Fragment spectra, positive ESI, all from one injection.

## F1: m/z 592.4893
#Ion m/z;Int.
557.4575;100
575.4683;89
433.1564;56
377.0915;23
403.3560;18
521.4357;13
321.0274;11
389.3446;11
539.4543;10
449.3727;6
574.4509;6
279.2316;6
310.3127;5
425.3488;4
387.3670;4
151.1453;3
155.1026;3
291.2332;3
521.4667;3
C36H66NO5+; most likely C36H62O5 as [M+NH4]+. No structure assigned. Confidence 0.83. RT 2.8 min.
Assigned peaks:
  m/z 575.4683 C36H63O5+
  m/z 557.4575 C36H61O4+
  m/z 521.4357 C36H57O2+
  m/z 403.3560 C27H47O2+
  m/z 279.2316 C18H31O2+

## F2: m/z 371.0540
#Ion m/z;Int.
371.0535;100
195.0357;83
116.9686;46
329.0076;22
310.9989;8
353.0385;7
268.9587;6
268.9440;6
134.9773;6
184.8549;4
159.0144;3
Likely metal adduct ion. Confidence 0.78. RT 2.8 min.

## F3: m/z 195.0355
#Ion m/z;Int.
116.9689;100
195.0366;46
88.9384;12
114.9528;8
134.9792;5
Likely inorganic or metal-containing ion. Confidence 0.80. RT 2.9 min.

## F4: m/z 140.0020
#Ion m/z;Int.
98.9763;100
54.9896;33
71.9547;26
Likely inorganic or metal-containing ion. Confidence 0.80. RT 2.9 min.

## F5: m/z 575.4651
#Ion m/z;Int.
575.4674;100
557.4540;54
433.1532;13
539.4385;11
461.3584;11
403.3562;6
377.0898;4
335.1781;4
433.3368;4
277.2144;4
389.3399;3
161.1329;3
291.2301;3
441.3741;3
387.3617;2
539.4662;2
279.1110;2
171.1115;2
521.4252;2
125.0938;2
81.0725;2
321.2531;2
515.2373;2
Best ion formula, uncertain: C36H63O5+. Confidence 0.54. RT 3.0 min.
Assigned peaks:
  m/z 575.4674 precursor
  m/z 557.4540 C36H61O4+
  m/z 441.3741 C30H49O2+
  m/z 403.3562 C27H47O2+
  m/z 389.3399 C26H45O2+
  m/z 161.1329 C12H17+

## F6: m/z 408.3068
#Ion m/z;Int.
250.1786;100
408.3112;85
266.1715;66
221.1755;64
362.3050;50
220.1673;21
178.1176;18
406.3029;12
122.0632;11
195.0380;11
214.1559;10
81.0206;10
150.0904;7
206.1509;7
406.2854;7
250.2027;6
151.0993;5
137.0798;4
No formula scored well. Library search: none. RT 3.0 min.

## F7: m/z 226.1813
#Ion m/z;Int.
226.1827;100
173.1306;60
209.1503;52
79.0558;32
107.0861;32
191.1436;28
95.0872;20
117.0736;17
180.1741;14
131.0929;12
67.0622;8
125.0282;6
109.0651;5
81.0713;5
By mass alone: 109.0651 C7H9O+, 107.0861 C8H11+. No formula scored well. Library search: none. RT 3.0 min.

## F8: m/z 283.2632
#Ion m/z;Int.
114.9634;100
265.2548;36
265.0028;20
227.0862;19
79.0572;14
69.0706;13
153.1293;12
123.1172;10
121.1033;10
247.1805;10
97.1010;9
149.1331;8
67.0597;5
Best ion formula, uncertain: C18H35O2+. Much of the strong signal is not assigned to this ion. RT 3.1 min.

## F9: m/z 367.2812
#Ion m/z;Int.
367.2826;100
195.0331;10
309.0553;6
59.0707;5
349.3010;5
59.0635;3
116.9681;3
Best ion formula, uncertain: C20H40NaO4+. Another ion of the same compound would help confirm this. RT 3.1 min.

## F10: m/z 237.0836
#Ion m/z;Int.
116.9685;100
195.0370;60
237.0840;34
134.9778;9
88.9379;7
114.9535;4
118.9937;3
Likely calcium adduct ion: CaC8H21O3S+. Confidence 0.93. RT 3.1 min.

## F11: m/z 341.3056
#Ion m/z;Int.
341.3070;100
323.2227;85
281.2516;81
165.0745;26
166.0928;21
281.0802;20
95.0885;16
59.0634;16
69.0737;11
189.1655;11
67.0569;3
Best ion formula, uncertain: C21H41O3+. A better scan would help confirm this. RT 3.1 min.

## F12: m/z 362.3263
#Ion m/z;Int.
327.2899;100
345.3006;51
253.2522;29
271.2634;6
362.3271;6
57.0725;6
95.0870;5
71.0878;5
Likely the lipid MG 17:0 (C20H40O4, [M+NH4]+). Confidence 0.83. RT 3.2 min.
Assigned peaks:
  m/z 362.3271 precursor
  m/z 345.3006 C20H41O4+
  m/z 327.2899 C20H39O3+
  m/z 271.2634 C17H35O2+
  m/z 253.2522 C17H33O+

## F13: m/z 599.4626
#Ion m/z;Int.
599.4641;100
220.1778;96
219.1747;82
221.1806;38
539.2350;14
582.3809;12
Best ion formula, uncertain: C36H64NaO5+. Another ion of the same compound would help confirm this. RT 3.2 min.

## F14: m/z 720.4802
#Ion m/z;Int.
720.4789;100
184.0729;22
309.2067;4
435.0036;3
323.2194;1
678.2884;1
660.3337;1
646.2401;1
C37H71NO10P+; most likely C37H70NO10P as [M+H]+. No structure assigned. Likely class: Glycerophospholipids. A better scan would help confirm this. Confidence 0.75. RT 3.2 min.
Assigned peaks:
  m/z 720.4789 precursor
  m/z 309.2067 C18H29O4+
  m/z 184.0729 C5H15NO4P+

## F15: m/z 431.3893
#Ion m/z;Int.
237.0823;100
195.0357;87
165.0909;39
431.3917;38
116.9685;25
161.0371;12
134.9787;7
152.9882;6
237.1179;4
Best ion formula, uncertain: C29H51O2+. Much of the strong signal is not assigned to this ion. RT 3.2 min.

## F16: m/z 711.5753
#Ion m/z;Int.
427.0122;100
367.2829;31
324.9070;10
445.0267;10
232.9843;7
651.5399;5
Best ion formula, uncertain: C40H80NaO8+. RT 3.2 min.

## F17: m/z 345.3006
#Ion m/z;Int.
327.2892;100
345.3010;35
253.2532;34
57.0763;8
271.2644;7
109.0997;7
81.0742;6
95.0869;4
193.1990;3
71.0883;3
Tentatively the lipid MG 17:0 (C20H40O4, [M+H]+). A better scan would help confirm this. Confidence 0.69. RT 3.3 min.
Assigned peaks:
  m/z 345.3010 precursor
  m/z 327.2892 C20H39O3+
  m/z 271.2644 C17H35O2+
  m/z 253.2532 C17H33O+

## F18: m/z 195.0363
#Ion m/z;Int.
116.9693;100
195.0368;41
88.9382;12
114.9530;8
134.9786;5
Likely inorganic or metal-containing ion. Confidence 0.80. RT 3.4 min.

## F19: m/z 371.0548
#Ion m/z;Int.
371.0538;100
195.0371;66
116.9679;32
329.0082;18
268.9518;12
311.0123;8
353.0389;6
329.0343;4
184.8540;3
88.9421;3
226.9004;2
Likely metal adduct ion. Confidence 0.78. RT 3.4 min.

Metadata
Study organism: Homo sapiens/Rattus norvegicus
Sample: method: QTOF positive mode
Study: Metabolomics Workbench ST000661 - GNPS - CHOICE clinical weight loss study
